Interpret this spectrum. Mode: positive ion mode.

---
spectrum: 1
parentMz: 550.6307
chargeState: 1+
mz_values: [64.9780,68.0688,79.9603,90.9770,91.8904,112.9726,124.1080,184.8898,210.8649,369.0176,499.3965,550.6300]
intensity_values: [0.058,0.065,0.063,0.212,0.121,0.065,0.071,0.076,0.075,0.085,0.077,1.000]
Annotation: Likely inorganic or metal-containing ion. RT 7.0 min.

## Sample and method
Organism or sample type: Homo sapiens
Mass spectrometer: Q Exactive
Sample metadata: material: serum
Project: U19 T1000 Serum Untargeted Metabolomics
